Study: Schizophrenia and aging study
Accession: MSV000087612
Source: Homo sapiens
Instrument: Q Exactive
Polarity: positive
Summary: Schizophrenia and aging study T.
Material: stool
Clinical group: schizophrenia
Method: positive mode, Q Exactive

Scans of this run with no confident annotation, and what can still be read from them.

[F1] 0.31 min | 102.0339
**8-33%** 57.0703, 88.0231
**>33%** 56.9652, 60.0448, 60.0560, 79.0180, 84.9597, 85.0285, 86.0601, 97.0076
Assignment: No confident formula. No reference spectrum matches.

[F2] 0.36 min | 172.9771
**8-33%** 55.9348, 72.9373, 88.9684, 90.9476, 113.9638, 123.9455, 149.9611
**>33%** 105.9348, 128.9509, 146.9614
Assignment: Reads as inorganic or metal-containing ion.

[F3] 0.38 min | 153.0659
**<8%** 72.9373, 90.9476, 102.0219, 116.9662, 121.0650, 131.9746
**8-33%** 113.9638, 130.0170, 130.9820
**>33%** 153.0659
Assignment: The ion is C7H9N2O2+.

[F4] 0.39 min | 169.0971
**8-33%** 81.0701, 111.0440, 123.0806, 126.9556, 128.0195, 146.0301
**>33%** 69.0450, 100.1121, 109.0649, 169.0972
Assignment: Ion C8H13N2O2+, likely [M+H]+ of C8H12N2O2; structure open.

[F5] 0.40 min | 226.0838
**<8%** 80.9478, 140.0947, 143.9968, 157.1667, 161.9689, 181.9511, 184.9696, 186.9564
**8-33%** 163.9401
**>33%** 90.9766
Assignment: Tentative composition C12H13NNaO2+. This ion alone may not settle the call. Much of the strong signal is not assigned to this ion.

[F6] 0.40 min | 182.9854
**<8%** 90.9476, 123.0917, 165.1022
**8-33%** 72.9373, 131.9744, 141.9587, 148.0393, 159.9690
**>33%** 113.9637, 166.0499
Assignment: Reads as inorganic or metal-containing ion.

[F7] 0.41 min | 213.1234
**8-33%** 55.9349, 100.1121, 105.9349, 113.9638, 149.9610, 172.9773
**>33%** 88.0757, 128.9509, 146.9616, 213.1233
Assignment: The ion is C10H17N2O3+. A better scan would help confirm this. Much of the strong signal is not assigned to this ion.

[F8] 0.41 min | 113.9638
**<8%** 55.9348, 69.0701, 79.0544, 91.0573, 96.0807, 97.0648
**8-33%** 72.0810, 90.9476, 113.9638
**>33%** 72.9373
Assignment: Reads as iron adduct ion (FeC2H4NO+).
